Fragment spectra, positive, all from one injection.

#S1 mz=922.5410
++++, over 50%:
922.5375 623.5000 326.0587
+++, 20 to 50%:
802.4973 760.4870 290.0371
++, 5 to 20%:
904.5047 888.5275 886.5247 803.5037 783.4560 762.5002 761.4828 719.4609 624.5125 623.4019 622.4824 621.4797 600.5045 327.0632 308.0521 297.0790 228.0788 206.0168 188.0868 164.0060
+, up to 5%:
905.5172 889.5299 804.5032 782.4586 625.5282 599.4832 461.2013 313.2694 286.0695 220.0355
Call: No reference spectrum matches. No formula scored well. Mass differences fit C6H10O5 to 760.4870, C8H13NO5 to 719.4609. Observed at 529 s.

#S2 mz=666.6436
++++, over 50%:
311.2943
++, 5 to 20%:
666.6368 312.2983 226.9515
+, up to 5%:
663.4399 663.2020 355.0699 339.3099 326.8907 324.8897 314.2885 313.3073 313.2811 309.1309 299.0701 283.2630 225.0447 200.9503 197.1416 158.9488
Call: Ion formula probably C42H84NO4+. Estimated probability 0.64. Observed at 542 s.
Peak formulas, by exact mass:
m/z 666.6368 C42H84NO4+ precursor
m/z 313.3073 C20H41O2+
m/z 311.2943 C20H39O2+
Structure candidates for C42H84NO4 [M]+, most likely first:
0.30 dimethylbis[2-(octadecanoyloxy)ethyl]azanium, CCCCCCCCCCCCCCCCCC(=O)OCC[N+](C)(C)CCOC(=O)CCCCCCCCCCCCCCCCC
0.70 none of these

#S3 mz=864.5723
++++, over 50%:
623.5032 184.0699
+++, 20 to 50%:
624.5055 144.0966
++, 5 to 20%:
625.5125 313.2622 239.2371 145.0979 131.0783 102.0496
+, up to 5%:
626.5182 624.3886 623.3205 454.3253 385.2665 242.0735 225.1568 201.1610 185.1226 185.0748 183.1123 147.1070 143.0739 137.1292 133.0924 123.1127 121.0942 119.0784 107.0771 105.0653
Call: Ion formula probably C46H84NNaO10P+. Another ion of the same compound would help confirm this. Observed at 550 s.

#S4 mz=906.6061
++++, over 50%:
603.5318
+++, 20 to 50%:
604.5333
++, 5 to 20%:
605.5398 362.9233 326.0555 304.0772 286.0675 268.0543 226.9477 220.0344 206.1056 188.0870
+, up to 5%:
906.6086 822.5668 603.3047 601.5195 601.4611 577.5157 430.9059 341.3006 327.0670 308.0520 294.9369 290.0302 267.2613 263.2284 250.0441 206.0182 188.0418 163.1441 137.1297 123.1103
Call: Tentatively CCCCCC=CCC=CCCCCCCCC(=O)OC(COC(=O)CCCCCCCCCCCCCCCCC)COP(=O)(O)OCCNCC1(O)OCC(O)C(O)C1O or a related isomer (C47H88NO13P, [M+H]+). Class: Glycerophospholipids. Estimated probability 0.52. Observed at 731 s.
Peak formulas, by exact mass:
m/z 603.5318 C39H71O4+
m/z 268.0543 C8H15NO7P+
m/z 220.0344 C7H11NO5P+
Structure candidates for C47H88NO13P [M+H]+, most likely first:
0.29 CCCCCC=CCC=CCCCCCCCC(=O)OC(COC(=O)CCCCCCCCCCCCCCCCC)COP(=O)(O)OCCNCC1(O)OCC(O)C(O)C1O
0.71 none of these

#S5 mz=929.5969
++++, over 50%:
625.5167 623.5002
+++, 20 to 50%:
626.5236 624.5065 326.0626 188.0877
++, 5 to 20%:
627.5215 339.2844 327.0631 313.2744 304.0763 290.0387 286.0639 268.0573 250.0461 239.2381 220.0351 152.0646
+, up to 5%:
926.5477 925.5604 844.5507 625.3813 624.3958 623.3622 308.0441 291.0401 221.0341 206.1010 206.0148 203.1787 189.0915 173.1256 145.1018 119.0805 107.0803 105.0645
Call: Ion formula probably C49H87NO13P+. What was isolated is the M+1 isotope of that ion. Estimated probability 0.73. Observed at 526 s.

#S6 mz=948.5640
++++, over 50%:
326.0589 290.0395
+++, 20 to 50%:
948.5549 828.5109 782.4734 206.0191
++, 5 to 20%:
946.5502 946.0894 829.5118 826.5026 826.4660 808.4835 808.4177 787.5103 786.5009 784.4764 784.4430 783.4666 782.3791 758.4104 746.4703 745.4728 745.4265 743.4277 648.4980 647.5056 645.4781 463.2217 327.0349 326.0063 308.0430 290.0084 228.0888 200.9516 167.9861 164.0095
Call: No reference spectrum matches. No formula scored well. Mass differences fit C6H10O5 to 786.5009, C8H13NO5 to 745.4728. Observed at 548 s.

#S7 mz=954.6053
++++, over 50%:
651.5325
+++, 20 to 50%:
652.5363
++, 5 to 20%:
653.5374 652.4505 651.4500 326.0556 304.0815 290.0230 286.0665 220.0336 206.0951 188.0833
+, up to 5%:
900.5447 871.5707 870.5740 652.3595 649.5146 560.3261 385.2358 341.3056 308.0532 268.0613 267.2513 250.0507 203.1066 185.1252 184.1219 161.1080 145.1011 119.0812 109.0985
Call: Ion formula probably C51H89NO13P+. Estimated probability 0.76. Observed at 550 s.
Peak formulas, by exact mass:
m/z 870.5740 C47H85NO11P+ loss of C4H4O2
m/z 220.0336 C7H11NO5P+
m/z 206.0951 C15H12N+
m/z 109.0985 C8H13+

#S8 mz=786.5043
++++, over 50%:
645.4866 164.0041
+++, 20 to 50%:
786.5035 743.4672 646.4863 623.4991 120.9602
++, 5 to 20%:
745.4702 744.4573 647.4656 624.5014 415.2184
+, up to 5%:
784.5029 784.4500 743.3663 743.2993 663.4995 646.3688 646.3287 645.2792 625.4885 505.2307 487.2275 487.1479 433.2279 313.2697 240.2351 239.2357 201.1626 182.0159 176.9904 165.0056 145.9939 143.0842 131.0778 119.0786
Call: Ion formula C43H74NNaO8P+; adduct and structure open. Observed at 690 s.

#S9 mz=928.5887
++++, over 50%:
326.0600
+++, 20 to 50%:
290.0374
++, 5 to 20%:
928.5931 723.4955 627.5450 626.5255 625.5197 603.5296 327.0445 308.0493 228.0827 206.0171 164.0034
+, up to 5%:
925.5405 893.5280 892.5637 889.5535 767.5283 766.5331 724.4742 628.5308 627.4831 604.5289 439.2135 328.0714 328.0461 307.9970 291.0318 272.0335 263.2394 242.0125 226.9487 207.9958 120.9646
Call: Tentatively CCCCCCCCC=CCCCCCCCC(=O)OCC(COP(=O)(O)OCCNCC1(O)OCC(O)C(O)C1O)OC(=O)CCCCCCCC=CCCCCCCCC or a related isomer (C47H88NO13P, [M+Na]+). Class: Glycerophospholipids. Estimated probability 0.51. Observed at 652 s.
Structure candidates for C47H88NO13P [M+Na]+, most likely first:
0.10 CCCCCCCCC=CCCCCCCCC(=O)OCC(COP(=O)(O)OCCNCC1(O)OCC(O)C(O)C1O)OC(=O)CCCCCCCC=CCCCCCCCC
0.90 none of these

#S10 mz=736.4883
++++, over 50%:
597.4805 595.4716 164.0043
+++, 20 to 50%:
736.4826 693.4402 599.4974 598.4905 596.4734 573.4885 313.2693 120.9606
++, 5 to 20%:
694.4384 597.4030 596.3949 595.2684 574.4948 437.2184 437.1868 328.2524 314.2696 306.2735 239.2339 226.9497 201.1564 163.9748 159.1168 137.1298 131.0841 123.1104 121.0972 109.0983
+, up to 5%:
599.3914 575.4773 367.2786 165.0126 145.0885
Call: Ion formula C39H72NNaO8P+; adduct and structure open. This scan alone may not settle the call. Observed at 558 s.

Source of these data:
Source given for the study: animalia
MS platform: maXis
Preparation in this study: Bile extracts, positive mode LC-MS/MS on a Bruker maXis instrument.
Material: bile
Method: positive mode LC-MS/MS, maXis
Title: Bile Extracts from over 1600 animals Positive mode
